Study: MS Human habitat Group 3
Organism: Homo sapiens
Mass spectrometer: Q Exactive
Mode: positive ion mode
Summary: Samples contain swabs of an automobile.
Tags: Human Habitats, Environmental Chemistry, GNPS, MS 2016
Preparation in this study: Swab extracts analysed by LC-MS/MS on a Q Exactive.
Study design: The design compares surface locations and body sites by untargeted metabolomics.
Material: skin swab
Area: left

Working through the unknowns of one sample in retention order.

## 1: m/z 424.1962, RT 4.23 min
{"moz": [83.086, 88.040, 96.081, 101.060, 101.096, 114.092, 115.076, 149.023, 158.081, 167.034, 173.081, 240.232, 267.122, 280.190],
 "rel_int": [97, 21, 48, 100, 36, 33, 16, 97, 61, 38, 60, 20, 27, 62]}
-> Tentative composition C21H30NO8+. This spectrum alone may not be enough to confirm it.

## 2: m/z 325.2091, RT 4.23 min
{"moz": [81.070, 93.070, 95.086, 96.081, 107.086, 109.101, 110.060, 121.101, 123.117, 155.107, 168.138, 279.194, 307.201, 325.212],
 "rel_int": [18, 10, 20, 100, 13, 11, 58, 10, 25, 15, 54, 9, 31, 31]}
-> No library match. Formula candidates: C15H30N2NaO4+ (score 0.09, explains 90%). Low-mass fragments fit 123.117 C9H15+, 110.060 C6H8NO+, 109.101 C8H13+, 107.086 C8H11+, 96.081 C6H10N+, 95.086 C7H11+, 93.070 C7H9+, 81.070 C6H9+.

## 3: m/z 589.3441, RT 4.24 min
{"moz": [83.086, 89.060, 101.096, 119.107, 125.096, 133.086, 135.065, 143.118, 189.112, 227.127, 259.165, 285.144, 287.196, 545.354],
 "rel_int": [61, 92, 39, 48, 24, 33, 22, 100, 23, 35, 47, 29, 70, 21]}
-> Tentative composition C26H53O14+. This spectrum alone may not be enough to confirm it.

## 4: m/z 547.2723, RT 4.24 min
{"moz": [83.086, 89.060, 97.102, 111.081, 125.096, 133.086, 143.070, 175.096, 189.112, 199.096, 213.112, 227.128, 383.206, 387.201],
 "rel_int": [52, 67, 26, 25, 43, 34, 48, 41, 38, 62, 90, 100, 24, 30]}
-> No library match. Formula candidates: C30H43O7S+ (score 0.43, explains 97%); C24H44NaO12+ (score 0.13, explains 97%). Low-mass fragments fit 143.070 C7H11O3+, 125.096 C8H13O+, 111.081 C7H11O+, 97.102 C7H13+, 89.060 C4H9O2+, 83.086 C6H11+. Often a marker: 89.060 (polyethylene glycol unit); isomers are possible.

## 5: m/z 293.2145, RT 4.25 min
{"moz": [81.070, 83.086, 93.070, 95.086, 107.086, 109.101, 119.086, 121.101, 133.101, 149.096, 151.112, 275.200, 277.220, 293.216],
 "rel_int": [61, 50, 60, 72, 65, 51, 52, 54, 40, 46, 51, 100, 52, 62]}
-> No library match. No confident formula. Low-mass fragments fit 93.070 C7H9+, 83.086 C6H11+, 81.070 C6H9+.

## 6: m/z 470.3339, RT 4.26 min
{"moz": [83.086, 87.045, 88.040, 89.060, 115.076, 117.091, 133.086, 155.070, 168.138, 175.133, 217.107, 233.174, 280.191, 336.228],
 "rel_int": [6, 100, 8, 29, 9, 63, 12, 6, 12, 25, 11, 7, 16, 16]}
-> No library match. No confident formula. Low-mass fragments fit 155.070 C8H11O3+, 117.091 C6H13O2+, 115.076 C6H11O2+, 89.060 C4H9O2+, 88.040 C3H6NO2+, 87.045 C4H7O2+, 83.086 C6H11+. Often a marker: 89.060 (polyethylene glycol unit); isomers are possible.

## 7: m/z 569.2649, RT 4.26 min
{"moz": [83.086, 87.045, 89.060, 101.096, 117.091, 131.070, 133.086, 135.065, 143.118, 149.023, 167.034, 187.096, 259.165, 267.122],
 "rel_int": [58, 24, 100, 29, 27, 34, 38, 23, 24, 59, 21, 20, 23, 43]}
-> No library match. No confident formula. Low-mass fragments fit 131.070 C6H11O3+, 117.091 C6H13O2+, 101.096 C6H13O+, 89.060 C4H9O2+, 87.045 C4H7O2+, 83.086 C6H11+. Often a marker: 89.060 (polyethylene glycol unit); isomers are possible.

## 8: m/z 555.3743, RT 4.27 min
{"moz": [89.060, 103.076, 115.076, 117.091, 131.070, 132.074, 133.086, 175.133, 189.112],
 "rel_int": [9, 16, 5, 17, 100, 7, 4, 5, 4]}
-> Tentative composition C27H55O11+.

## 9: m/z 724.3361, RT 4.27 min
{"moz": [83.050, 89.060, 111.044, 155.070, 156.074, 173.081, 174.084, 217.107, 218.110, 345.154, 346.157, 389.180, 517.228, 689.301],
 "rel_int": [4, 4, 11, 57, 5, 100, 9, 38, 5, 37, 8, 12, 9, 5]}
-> Ion C32H54NO17+, likely [M+NH4]+ of C32H50O17; structure open.

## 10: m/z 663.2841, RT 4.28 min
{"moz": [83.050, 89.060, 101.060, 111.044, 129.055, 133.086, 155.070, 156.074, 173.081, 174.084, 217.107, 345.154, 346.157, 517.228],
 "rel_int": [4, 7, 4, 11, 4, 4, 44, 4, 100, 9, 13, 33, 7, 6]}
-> Tentative composition C30H47O16+. Another ion of the same compound would help confirm this.

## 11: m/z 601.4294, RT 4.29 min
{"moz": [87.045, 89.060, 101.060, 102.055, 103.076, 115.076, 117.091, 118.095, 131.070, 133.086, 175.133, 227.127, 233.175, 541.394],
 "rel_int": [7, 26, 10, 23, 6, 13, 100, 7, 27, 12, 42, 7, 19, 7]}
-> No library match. No confident formula. Low-mass fragments fit 131.070 C6H11O3+, 117.091 C6H13O2+, 115.076 C6H11O2+, 103.076 C5H11O2+, 102.055 C4H8NO2+, 101.060 C5H9O2+, 89.060 C4H9O2+, 87.045 C4H7O2+. Often a marker: 89.060 (polyethylene glycol unit); isomers are possible.

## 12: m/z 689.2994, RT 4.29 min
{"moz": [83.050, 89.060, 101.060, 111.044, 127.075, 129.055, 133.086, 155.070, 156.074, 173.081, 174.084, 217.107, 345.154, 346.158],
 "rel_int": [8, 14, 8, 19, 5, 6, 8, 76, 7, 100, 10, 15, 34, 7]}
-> Tentative composition C32H49O16+.
Ranked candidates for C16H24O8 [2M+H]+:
- 1,4,11,14-tetraoxacycloicosane-5,10,15,20-tetrone, O=C1CCCCC(=O)OCCOC(=O)CCCCC(=O)OCCO1 0.30
- not listed 0.70

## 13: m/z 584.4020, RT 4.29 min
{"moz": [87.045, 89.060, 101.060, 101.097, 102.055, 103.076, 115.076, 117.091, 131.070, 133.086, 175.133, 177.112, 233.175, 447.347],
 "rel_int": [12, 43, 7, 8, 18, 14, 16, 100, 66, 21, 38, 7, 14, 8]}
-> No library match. No confident formula. Low-mass fragments fit 131.070 C6H11O3+, 117.091 C6H13O2+, 115.076 C6H11O2+, 103.076 C5H11O2+, 102.055 C4H8NO2+, 101.097 C6H13O+, 89.060 C4H9O2+, 87.045 C4H7O2+. Often a marker: 89.060 (polyethylene glycol unit); isomers are possible.

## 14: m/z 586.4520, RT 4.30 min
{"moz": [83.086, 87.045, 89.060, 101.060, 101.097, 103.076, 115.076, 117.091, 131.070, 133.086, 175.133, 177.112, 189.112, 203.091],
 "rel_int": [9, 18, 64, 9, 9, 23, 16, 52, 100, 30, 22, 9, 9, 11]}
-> Ion C29H64NO10+, likely [M+NH4]+ of C29H60O10; structure open. A better scan would help confirm this.

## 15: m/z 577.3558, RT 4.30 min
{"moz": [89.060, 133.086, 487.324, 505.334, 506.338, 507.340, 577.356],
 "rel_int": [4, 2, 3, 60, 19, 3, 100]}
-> Ion C27H54NaO11+, likely [M+Na]+ of C27H54O11; structure open. Another ion of the same compound would help confirm this.
